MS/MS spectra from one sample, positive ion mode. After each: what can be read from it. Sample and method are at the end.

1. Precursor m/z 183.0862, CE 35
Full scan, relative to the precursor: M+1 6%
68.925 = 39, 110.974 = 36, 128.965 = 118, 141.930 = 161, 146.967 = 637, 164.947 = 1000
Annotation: Tentative composition C6H15O6+. Much of the strong signal is not assigned to this ion. It comes off at 14.4 min.

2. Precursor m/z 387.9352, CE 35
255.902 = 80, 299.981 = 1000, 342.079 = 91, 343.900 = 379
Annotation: Likely inorganic or metal-containing ion. The spectrum may be mixed. It comes off at 14.5 min.

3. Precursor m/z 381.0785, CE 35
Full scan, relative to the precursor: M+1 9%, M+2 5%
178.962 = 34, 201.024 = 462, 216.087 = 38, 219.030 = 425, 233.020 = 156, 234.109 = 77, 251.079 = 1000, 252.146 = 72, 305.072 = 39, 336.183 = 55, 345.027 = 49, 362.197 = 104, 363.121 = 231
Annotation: Formula candidates: C13H21N2O7S2+ (63% of fragment height). It comes off at 14.5 min.

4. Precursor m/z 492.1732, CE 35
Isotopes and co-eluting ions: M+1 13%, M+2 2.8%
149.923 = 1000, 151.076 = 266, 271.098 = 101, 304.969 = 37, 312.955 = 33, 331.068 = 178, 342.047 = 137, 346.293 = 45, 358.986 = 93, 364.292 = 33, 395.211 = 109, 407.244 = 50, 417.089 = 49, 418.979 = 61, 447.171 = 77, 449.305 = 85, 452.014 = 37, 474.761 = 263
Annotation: Formula candidates: C20H35N3O5PS2+ (53% of fragment height). It comes off at 14.5 min.

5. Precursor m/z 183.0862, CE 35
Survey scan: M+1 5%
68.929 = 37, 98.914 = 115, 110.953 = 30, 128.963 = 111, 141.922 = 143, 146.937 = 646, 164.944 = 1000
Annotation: Tentative composition C6H15O6+. This scan alone may not settle the call. Much of the strong signal is not assigned to this ion. It comes off at 14.5 min.

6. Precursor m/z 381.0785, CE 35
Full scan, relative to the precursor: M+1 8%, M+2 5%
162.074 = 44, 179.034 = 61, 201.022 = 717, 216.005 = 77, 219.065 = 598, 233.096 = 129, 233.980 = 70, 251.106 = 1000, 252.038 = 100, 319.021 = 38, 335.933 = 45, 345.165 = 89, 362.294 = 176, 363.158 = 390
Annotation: Formula candidates: C13H21N2O7S2+ (63% of fragment height). It comes off at 14.5 min.

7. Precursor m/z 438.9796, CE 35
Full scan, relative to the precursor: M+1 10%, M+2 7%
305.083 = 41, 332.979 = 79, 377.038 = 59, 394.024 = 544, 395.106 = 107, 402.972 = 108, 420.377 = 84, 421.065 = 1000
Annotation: Likely inorganic or metal-containing ion. This scan alone may not settle the call. It comes off at 14.8 min.

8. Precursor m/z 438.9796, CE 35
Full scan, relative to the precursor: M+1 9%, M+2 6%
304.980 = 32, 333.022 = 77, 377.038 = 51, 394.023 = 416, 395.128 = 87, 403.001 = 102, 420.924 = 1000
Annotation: Likely inorganic or metal-containing ion. This scan alone may not settle the call. It comes off at 14.8 min.

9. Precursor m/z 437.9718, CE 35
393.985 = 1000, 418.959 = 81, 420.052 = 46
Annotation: Likely inorganic or metal-containing ion. This scan alone may not settle the call. It comes off at 14.8 min.

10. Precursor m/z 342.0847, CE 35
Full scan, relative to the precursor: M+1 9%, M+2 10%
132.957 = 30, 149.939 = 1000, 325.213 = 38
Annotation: [M+Na]+ of C9H23NO7P2; best candidate, uncertain: Ibandronic Acid, CCCCCN(C)CCC(O)(P(=O)(O)O)P(=O)(O)O. It comes off at 14.8 min.

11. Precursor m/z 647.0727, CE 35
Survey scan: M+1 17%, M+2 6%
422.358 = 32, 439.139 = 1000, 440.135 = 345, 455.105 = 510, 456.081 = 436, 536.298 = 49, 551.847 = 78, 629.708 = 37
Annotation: Formula candidates: C16H29N2O21P2+ (72% of fragment height). It comes off at 14.9 min.

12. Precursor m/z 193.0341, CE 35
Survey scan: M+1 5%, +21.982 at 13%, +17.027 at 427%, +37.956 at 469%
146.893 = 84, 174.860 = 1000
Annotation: Tentative composition C6H9O7+. Much of the strong signal is not assigned to this ion. It comes off at 14.9 min.

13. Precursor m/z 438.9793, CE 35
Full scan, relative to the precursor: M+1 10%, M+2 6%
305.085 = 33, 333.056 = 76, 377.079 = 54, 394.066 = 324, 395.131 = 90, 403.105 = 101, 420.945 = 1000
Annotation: Likely inorganic or metal-containing ion. This scan alone may not settle the call. It comes off at 15.2 min.

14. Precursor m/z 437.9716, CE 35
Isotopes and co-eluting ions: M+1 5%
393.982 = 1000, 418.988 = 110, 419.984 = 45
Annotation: Likely inorganic or metal-containing ion. It comes off at 15.2 min.

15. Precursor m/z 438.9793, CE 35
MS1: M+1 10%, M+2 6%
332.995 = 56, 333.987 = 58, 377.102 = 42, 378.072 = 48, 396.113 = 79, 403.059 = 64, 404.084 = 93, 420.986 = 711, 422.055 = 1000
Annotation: Likely inorganic or metal-containing ion. This scan alone may not settle the call. It comes off at 15.2 min.

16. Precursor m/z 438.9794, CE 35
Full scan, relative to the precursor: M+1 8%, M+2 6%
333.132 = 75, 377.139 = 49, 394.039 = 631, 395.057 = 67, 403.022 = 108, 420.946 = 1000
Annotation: Likely inorganic or metal-containing ion. This scan alone may not settle the call. It comes off at 15.3 min.

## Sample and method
Listed for the study as a whole: Petroselinum crispum, blank sample
Instrument: LTQ-FT (Thermo Fisher Scientific)
This injection: treatment: cultivation shelf grown; cultivar: Paramount; tissue: root; organism: Petroselinum crispum
Title: LC-MS analysis of parsley
Repository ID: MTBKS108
